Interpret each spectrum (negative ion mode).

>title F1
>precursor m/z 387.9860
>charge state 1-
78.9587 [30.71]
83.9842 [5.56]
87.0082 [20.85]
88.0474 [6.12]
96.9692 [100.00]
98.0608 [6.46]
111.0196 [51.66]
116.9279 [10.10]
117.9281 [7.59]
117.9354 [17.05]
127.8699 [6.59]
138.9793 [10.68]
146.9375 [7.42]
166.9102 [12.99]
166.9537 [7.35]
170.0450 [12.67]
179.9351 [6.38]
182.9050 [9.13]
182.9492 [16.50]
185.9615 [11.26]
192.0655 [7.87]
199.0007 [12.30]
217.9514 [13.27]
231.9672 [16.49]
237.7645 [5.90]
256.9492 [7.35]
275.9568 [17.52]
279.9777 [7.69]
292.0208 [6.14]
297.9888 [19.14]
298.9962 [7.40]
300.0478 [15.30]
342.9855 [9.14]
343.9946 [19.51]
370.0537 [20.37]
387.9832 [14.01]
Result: Reads as inorganic or metal-containing ion. Confidence 0.80. tR 2.2 min. Energy setting: 35.

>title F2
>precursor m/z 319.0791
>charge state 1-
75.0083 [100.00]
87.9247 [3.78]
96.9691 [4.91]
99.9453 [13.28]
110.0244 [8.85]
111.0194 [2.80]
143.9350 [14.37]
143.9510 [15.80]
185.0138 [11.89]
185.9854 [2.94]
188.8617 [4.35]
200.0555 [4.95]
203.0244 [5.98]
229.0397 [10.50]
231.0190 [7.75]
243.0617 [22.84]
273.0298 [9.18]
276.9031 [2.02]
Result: Ranked ion formulas (unconfirmed): C11H15N2O9-, score 0.30. tR 2.2 min. Energy setting: 35.

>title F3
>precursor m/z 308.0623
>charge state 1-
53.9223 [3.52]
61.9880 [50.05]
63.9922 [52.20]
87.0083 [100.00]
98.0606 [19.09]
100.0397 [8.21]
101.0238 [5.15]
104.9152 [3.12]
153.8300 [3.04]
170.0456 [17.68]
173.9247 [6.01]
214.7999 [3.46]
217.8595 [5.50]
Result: Unknown. tR 2.3 min. Energy setting: 35.

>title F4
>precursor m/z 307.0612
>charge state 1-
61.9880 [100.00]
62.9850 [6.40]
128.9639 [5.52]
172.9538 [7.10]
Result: Reads as inorganic or metal-containing ion. A better scan would help confirm this. Confidence 0.78. tR 2.3 min. Energy setting: 35.

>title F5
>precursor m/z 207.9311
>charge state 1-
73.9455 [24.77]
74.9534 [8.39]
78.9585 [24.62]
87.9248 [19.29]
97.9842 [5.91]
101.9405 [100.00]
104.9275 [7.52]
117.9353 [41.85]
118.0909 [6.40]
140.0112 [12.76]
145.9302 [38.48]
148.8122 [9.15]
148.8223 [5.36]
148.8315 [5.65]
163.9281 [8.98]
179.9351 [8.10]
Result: Reads as inorganic or metal-containing ion. Confidence 0.80. tR 2.3 min. Energy setting: 35.

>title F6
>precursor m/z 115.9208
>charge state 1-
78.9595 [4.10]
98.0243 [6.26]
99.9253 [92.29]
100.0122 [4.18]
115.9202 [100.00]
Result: Reads as inorganic or metal-containing ion. Confidence 0.65. tR 2.2 min. Energy setting: 35.

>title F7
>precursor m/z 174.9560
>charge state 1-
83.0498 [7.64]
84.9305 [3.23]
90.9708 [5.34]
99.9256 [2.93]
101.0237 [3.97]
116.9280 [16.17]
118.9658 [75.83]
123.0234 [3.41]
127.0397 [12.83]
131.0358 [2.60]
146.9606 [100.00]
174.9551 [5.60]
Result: Likely calcium adduct ion: CaC3H3O6-. Confidence 0.89. tR 2.3 min. Energy setting: 35.

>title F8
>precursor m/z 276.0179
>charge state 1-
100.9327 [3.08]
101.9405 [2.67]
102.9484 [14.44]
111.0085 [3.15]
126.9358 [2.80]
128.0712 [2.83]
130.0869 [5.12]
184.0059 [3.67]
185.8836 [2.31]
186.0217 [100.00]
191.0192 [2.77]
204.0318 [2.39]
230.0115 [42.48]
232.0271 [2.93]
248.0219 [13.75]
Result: Ranked ion formulas (unconfirmed): C9H10NO7S-, score 0.37. Mass differences fit CO to 248.0219, CH2O2 to 230.0115. tR 2.3 min. Energy setting: 35.

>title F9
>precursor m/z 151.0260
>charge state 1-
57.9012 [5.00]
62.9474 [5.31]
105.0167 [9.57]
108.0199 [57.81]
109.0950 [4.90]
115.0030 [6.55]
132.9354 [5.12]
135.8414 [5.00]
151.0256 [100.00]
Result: Ion formula C5H3N4O2-; adduct and structure open. A better scan would help confirm this. Confidence 0.97. tR 2.3 min. Energy setting: 35.
Peaks: 108.0199: C4H2N3O- loss of HNCO; 151.0256: C5H3N4O2- (precursor)

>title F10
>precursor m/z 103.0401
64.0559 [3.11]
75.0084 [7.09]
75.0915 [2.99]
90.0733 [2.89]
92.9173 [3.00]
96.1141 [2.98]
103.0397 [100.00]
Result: Tentatively Ethoxyacetic acid, CCOCC(=O)O (C4H8O3, [M-H]-). tR 2.2 min. Energy setting: 35.

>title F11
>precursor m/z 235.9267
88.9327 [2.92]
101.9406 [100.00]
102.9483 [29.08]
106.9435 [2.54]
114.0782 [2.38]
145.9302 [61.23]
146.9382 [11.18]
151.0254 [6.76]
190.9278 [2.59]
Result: Reads as inorganic or metal-containing ion. Confidence 0.80. tR 2.2 min. Energy setting: 35.

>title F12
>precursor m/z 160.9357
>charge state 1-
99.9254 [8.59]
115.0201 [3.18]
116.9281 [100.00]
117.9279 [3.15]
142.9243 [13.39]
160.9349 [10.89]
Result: Reads as inorganic or metal-containing ion. Confidence 0.80. tR 2.2 min. Energy setting: 35.

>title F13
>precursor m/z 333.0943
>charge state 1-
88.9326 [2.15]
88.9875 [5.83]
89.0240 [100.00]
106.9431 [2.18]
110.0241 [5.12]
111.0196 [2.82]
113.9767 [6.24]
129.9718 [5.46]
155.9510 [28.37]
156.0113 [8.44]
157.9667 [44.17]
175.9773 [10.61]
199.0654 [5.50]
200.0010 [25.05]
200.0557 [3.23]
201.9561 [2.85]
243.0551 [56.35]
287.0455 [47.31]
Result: Ion formula C12H17N2O9-; adduct and structure open. A better scan would help confirm this. Much of the strong signal is not assigned to this ion. tR 2.3 min. Energy setting: 35.

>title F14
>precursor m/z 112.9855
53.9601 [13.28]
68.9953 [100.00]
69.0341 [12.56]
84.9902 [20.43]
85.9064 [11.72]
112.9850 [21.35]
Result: Likely Trifluoroacetic acid, O=C(O)C(F)(F)F (C2HF3O2, [M-H]-). Likely class: Carboxylic acids and derivatives. Confidence 0.80. tR 2.3 min. Energy setting: 35.
Peaks: 68.9953: CF3- loss of CO2; 84.9902: CF3O- loss of CO; 112.9850: C2F3O2- (precursor)
Chance of each structure for C2HF3O2 [M-H]-: Trifluoroacetic acid, O=C(O)C(F)(F)F, p=80%; none of these, p=20%

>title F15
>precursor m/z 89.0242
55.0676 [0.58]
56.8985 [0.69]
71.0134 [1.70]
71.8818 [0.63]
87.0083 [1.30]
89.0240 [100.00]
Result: Ion C3H5O3-, likely [M-H]- of C3H6O3; structure open. tR 2.3 min. Energy setting: 35.

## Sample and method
Organism: Homo sapiens
Acquired on: Thermo Fusion Tribrid Orbitrap
Study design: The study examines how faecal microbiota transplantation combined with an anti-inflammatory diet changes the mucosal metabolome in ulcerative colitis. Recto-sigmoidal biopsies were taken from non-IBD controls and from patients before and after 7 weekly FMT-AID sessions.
Material: colon biopsy
Treatment: none (non-IBD control)
Clinical group: non-IBD control
Sample: factor: Control; chromatography: Reversed phase; ACQUITY UPLC CSH C18 (100 x 1 mm, 1.7 um)
Dataset: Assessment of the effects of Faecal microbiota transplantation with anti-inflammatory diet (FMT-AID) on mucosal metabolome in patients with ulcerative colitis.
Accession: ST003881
